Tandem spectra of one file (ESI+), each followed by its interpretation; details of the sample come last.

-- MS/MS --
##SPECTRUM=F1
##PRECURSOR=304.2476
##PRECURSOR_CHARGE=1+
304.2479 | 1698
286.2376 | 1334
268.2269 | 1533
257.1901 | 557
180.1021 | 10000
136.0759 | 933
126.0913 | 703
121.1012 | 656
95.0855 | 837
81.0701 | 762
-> Best ion formula, uncertain: C16H34NO4+. Much of the strong signal is not assigned to this ion. RT 2.6 min.

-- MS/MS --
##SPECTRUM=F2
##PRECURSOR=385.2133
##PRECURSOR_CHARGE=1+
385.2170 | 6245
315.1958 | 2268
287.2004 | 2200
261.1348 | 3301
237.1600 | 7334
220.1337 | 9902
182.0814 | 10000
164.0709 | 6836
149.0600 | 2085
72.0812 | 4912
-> Small ions: 72.0812 C4H10N+. Ranked ion formulas (unconfirmed): C22H29N2O4+ (90% of fragment height). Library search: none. RT 2.9 min.

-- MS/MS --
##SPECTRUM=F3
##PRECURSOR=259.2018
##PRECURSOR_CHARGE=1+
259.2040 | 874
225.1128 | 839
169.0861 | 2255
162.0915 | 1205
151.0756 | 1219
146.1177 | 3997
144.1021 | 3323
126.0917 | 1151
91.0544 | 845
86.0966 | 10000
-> Tentatively Leu-leu-ome, COC(=O)C(CC(C)C)NC(=O)C(N)CC(C)C or a related isomer (C13H26N2O3, [M+H]+). This scan alone may not settle the call. Estimated probability 0.59. RT 2.7 min.
Ranked candidates for C13H26N2O3 [M+H]+: 38% Leu-leu-ome, COC(=O)C(CC(C)C)NC(=O)C(N)CC(C)C; 62% other
Assigned peaks: 86.0966 = C5H12N+; 91.0544 = C7H7+; 126.0917 = C7H12NO+; 144.1021 = C7H14NO2+; 146.1177 = C7H16NO2+; 259.2040 = C13H27N2O3+ (precursor)

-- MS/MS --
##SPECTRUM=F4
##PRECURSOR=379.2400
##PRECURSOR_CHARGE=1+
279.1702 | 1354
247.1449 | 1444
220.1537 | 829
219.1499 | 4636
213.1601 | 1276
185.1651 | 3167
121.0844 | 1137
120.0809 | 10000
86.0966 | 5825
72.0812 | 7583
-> Best ion formula, uncertain: C20H32N3O4+. What was isolated is the M+1 isotope of that ion. Estimated probability 0.68. RT 2.6 min.

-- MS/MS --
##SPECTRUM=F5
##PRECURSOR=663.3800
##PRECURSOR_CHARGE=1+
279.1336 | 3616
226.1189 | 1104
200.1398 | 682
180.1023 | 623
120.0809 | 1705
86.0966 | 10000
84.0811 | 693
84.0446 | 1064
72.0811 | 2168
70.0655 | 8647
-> Small ions: 120.0809 C8H10N+, 86.0966 C5H12N+, 84.0811 C5H10N+, 84.0446 C4H6NO+, 72.0811 C4H10N+, 70.0655 C4H8N+. No formula scored well. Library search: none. RT 2.7 min.

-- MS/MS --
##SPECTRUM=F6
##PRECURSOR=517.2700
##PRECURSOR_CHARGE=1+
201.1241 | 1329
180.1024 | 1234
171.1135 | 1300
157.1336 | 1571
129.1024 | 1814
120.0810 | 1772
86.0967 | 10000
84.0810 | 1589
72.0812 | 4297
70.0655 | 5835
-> Small ions: 120.0810 C8H10N+, 86.0967 C5H12N+, 84.0810 C5H10N+, 72.0812 C4H10N+, 70.0655 C4H8N+. No formula scored well. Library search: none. RT 2.6 min.

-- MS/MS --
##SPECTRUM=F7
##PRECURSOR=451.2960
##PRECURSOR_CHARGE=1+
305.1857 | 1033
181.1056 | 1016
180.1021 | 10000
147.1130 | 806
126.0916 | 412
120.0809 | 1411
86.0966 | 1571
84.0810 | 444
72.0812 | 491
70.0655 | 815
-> Small ions: 120.0809 C8H10N+, 86.0966 C5H12N+, 70.0655 C4H8N+. Ranked ion formulas (unconfirmed): C28H39N2O3+ (85% of fragment height). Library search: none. RT 2.5 min.

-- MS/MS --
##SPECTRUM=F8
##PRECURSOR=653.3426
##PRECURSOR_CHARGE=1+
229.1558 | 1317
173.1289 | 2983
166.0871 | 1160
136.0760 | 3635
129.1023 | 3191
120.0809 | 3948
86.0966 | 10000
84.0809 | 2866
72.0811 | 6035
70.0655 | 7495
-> Small ions: 120.0809 C8H10N+, 86.0966 C5H12N+, 84.0809 C5H10N+, 72.0811 C4H10N+, 70.0655 C4H8N+. No formula scored well. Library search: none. RT 2.5 min.

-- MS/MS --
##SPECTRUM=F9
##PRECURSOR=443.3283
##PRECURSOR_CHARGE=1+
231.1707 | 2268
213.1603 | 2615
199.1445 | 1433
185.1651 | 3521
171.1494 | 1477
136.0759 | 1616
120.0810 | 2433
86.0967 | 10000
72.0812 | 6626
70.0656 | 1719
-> Small ions: 120.0810 C8H10N+, 86.0967 C5H12N+, 72.0812 C4H10N+, 70.0656 C4H8N+. Ranked ion formulas (unconfirmed): C27H43N2O3+ (93% of fragment height). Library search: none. RT 2.7 min.

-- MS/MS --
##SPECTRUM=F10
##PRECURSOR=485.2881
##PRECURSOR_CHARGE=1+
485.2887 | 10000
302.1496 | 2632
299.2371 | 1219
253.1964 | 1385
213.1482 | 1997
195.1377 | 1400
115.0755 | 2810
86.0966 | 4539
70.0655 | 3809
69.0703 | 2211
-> Small ions: 86.0966 C5H12N+, 70.0655 C4H8N+, 69.0703 C5H9+. No formula scored well. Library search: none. RT 2.8 min.

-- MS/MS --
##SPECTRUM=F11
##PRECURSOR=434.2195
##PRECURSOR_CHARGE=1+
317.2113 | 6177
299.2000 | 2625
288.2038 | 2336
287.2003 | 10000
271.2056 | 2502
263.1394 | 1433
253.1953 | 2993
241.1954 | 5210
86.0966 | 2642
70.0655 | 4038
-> Small ions: 86.0966 C5H12N+, 70.0655 C4H8N+. No formula scored well. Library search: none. RT 2.7 min.

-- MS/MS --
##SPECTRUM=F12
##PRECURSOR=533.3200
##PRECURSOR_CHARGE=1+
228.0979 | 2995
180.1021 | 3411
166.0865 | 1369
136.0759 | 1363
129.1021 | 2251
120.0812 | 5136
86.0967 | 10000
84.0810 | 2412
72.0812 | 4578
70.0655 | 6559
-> Small ions: 120.0812 C8H10N+, 86.0967 C5H12N+, 84.0810 C5H10N+, 72.0812 C4H10N+, 70.0655 C4H8N+. No formula scored well. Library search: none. RT 2.8 min.

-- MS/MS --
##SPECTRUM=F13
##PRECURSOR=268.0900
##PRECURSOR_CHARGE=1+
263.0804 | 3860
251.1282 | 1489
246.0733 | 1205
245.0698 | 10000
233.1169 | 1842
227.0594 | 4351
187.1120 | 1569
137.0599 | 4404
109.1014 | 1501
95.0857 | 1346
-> No formula scored well. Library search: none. RT 2.8 min.

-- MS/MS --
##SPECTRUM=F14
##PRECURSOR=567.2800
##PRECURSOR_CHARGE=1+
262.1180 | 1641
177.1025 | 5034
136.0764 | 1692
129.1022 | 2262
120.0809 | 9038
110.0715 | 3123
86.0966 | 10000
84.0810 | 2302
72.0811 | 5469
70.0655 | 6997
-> Small ions: 136.0764 C8H10NO+, 120.0809 C8H10N+, 86.0966 C5H12N+, 84.0810 C5H10N+, 72.0811 C4H10N+, 70.0655 C4H8N+. No formula scored well. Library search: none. RT 2.6 min.

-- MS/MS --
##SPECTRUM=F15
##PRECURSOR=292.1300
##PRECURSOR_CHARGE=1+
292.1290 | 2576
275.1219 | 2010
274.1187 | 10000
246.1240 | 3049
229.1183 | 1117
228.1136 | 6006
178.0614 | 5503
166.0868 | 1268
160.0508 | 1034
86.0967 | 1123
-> Ion C14H18N3O4+, likely [M+H]+ of C14H17N3O4; structure open. Estimated probability 0.84. RT 2.5 min.
Assigned peaks: 86.0967 = C5H12N+; 160.0508 = C8H6N3O+; 166.0868 = C9H12NO2+; 178.0614 = C8H8N3O2+; 228.1136 = C13H14N3O+ (CH2O2 + H2O lost); 246.1240 = C13H16N3O2+ (CH2O2 lost); 274.1187 = C14H16N3O3+ (H2O lost); 292.1290 = C14H18N3O4+ (precursor)

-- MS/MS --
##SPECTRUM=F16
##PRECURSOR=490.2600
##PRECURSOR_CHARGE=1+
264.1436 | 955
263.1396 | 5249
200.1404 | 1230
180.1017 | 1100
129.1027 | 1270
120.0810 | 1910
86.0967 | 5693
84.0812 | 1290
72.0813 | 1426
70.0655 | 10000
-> Small ions: 120.0810 C8H10N+, 86.0967 C5H12N+, 84.0812 C5H10N+, 72.0813 C4H10N+, 70.0655 C4H8N+. No formula scored well. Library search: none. RT 2.7 min.

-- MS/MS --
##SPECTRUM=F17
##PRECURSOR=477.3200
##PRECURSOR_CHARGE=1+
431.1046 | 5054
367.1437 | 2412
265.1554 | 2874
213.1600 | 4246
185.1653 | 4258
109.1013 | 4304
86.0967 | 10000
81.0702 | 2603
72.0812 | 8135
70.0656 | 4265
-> Small ions: 109.1013 C8H13+, 86.0967 C5H12N+, 81.0702 C6H9+, 72.0812 C4H10N+, 70.0656 C4H8N+. No formula scored well. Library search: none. RT 2.9 min.

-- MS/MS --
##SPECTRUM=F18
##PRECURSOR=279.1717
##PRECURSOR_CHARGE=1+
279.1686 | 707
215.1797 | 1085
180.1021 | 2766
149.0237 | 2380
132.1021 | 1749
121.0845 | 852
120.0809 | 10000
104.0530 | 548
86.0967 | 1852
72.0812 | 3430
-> Ion C15H23N2O3+, likely [M+H]+ of C15H22N2O3; structure open. Class: Carboxylic acids and derivatives. Estimated probability 0.83. RT 2.5 min.
Assigned peaks: 72.0812 = C4H10N+; 86.0967 = C5H12N+; 120.0809 = C8H10N+; 132.1021 = C6H14NO2+; 149.0237 = C8H5O3+; 180.1021 = C10H14NO2+ (C5H9NO lost); 279.1686 = C15H23N2O3+ (precursor)

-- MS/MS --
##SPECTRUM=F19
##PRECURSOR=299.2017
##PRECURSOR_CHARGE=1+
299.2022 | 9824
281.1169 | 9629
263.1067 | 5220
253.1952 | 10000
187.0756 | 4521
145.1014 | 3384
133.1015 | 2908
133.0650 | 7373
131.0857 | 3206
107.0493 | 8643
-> Neutral losses: CH2O2 to 253.1952. Small ions: 145.1014 C11H13+, 133.1015 C10H13+, 131.0857 C10H11+. No formula scored well. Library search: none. RT 2.7 min.

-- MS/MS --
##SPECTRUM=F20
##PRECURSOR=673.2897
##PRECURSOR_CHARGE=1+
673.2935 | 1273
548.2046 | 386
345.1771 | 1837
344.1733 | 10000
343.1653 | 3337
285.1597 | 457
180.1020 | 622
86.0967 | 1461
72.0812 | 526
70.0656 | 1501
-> Small ions: 86.0967 C5H12N+, 72.0812 C4H10N+, 70.0656 C4H8N+. No formula scored well. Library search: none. RT 2.9 min.

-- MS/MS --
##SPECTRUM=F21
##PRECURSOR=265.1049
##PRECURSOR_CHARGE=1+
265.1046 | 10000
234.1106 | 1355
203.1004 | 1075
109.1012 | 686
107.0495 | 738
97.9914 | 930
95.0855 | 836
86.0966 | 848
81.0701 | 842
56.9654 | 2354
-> Small ions: 109.1012 C8H13+, 95.0855 C7H11+, 86.0966 C5H12N+, 81.0701 C6H9+. No formula scored well. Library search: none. RT 2.8 min.

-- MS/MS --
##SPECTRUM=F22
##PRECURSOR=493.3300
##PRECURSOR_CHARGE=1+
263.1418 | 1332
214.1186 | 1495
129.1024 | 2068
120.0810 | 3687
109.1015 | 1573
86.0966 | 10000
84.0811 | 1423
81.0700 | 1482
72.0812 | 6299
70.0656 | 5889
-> Small ions: 120.0810 C8H10N+, 109.1015 C8H13+, 86.0966 C5H12N+, 84.0811 C5H10N+, 81.0700 C6H9+, 72.0812 C4H10N+, 70.0656 C4H8N+. No formula scored well. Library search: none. RT 2.7 min.

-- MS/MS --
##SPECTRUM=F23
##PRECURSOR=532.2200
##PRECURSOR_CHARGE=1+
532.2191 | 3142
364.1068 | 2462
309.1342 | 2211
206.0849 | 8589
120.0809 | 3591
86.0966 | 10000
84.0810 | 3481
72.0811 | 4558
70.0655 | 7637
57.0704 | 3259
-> Small ions: 120.0809 C8H10N+, 86.0966 C5H12N+, 84.0810 C5H10N+, 72.0811 C4H10N+, 70.0655 C4H8N+, 57.0704 C4H9+. No formula scored well. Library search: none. RT 2.7 min.

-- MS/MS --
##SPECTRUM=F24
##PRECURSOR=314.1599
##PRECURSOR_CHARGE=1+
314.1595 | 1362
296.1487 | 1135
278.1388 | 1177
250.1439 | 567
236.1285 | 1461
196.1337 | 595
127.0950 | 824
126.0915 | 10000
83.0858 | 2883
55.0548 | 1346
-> Ion formula C15H24NO6+; adduct and structure open. This scan alone may not settle the call. Estimated probability 0.95. RT 2.8 min.
Assigned peaks: 55.0548 = C4H7+; 83.0858 = C6H11+; 126.0915 = C7H12NO+; 196.1337 = C11H18NO2+; 236.1285 = C13H18NO3+ (C2H6O3 lost); 250.1439 = C14H20NO3+ (CH2O2 + H2O lost); 278.1388 = C15H20NO4+ (2 H2O lost); 296.1487 = C15H22NO5+ (H2O lost); 314.1595 = C15H24NO6+ (precursor)

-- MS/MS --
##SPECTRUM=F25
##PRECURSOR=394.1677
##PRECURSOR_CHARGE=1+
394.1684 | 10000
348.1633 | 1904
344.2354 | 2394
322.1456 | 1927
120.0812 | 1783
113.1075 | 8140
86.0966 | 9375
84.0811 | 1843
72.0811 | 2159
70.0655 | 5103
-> Neutral losses: CH2O2 to 348.1633. Small ions: 120.0812 C8H10N+, 113.1075 C6H13N2+, 86.0966 C5H12N+, 84.0811 C5H10N+, 72.0811 C4H10N+, 70.0655 C4H8N+. No formula scored well. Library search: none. RT 2.7 min.

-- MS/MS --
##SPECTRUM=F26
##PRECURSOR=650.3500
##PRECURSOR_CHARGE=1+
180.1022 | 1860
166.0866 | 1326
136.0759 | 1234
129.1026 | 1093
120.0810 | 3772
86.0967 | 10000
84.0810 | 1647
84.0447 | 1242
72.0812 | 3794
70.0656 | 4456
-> Small ions: 120.0810 C8H10N+, 86.0967 C5H12N+, 84.0810 C5H10N+, 84.0447 C4H6NO+, 72.0812 C4H10N+, 70.0656 C4H8N+. No formula scored well. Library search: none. RT 2.7 min.

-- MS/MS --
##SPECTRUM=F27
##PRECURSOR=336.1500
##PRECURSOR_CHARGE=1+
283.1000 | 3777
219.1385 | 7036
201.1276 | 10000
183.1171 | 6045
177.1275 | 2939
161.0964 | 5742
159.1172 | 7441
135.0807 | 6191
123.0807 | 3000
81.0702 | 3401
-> Small ions: 159.1172 C12H15+, 81.0702 C6H9+. No formula scored well. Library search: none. RT 2.7 min.

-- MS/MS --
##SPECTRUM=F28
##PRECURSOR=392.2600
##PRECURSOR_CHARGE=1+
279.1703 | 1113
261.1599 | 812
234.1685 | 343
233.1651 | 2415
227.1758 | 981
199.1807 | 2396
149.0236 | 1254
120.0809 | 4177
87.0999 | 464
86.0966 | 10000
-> Small ions: 120.0809 C8H10N+, 86.0966 C5H12N+. No formula scored well. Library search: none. RT 2.8 min.

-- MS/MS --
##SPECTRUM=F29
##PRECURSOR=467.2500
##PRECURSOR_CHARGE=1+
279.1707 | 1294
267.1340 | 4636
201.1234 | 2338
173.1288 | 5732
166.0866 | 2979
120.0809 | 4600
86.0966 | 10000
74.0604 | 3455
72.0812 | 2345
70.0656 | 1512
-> Best ion formula, uncertain: C22H35N4O7+. Estimated probability 0.61. RT 2.5 min.
Assigned peaks: 70.0656 = C4H8N+; 72.0812 = C4H10N+; 74.0604 = C3H8NO+; 86.0966 = C5H12N+; 120.0809 = C8H10N+; 166.0866 = C9H12NO2+; 173.1288 = C8H17N2O2+; 201.1234 = C9H17N2O3+; 267.1340 = C13H19N2O4+; 279.1707 = C15H23N2O3+

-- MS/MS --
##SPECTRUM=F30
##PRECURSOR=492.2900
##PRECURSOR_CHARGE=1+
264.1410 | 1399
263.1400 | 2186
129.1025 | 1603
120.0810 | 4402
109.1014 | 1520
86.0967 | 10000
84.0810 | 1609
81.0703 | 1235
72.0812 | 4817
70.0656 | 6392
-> Small ions: 120.0810 C8H10N+, 109.1014 C8H13+, 86.0967 C5H12N+, 84.0810 C5H10N+, 81.0703 C6H9+, 72.0812 C4H10N+, 70.0656 C4H8N+. Ranked ion formulas (unconfirmed): C26H42N3O4S+ (93% of fragment height). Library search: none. RT 2.7 min.

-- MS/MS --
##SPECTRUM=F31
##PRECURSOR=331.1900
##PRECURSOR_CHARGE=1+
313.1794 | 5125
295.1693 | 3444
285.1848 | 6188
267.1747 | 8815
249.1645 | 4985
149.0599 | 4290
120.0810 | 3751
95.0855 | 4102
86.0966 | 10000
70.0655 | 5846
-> Neutral losses: H2O to 313.1794, 2 H2O to 295.1693, CH2O2 to 285.1848, CH2O2 + H2O to 267.1747. Small ions: 120.0810 C8H10N+, 95.0855 C7H11+, 86.0966 C5H12N+, 70.0655 C4H8N+. No formula scored well. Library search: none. RT 2.6 min.

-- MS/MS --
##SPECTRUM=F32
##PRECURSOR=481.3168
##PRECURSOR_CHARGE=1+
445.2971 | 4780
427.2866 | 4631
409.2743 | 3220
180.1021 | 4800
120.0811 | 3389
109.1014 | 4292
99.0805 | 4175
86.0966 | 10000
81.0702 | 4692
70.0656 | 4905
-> Neutral losses: 2 H2O to 445.2971, 3 H2O to 427.2866. Small ions: 120.0811 C8H10N+, 109.1014 C8H13+, 86.0966 C5H12N+, 81.0702 C6H9+, 70.0656 C4H8N+. Ranked ion formulas (unconfirmed): C28H41N4O3+ (100% of fragment height). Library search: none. RT 2.8 min.

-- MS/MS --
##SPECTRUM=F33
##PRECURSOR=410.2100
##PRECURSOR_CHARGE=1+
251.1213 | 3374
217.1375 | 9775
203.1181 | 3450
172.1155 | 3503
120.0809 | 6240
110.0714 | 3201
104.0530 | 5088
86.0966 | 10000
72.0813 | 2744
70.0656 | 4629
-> Tentatively Met-Leu-Phe acetate salt, CSCCC(N)C(=O)NC(CC(C)C)C(=O)NC(Cc1ccccc1)C(=O)O or a related isomer (C20H31N3O4S, [M+H]+). Class: Polypeptides. Estimated probability 0.52. RT 2.8 min.
Assigned peaks: 70.0656 = C4H8N+; 72.0813 = C4H10N+; 86.0966 = C5H12N+; 104.0530 = C4H10NS+; 110.0714 = C5H8N3+; 120.0809 = C8H10N+; 172.1155 = C9H18NS+; 203.1181 = C12H15N2O+; 217.1375 = C10H21N2OS+; 251.1213 = C13H19N2OS+

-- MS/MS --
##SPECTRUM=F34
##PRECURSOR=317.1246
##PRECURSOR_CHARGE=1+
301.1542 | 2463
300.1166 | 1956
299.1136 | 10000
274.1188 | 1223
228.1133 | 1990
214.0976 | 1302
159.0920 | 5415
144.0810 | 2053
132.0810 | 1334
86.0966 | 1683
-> Best ion formula, uncertain: C15H17N4O4+. Estimated probability 0.52. RT 2.5 min.
Assigned peaks: 86.0966 = C5H12N+; 132.0810 = C9H10N+; 144.0810 = C10H10N+; 159.0920 = C10H11N2+; 214.0976 = C12H12N3O+; 228.1133 = C13H14N3O+ (C2H3NO3 lost); 274.1188 = C14H16N3O3+ (HNCO lost); 299.1136 = C15H15N4O3+ (H2O lost)

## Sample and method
Sample origin: Rattus norvegicus
MS platform: Q Exactive
Study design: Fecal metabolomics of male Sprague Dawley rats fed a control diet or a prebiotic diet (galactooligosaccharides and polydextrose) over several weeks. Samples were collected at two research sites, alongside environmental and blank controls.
Run details: material: feces
Project: ONR RatStudy
Tags: Sleep Deprivation
Repository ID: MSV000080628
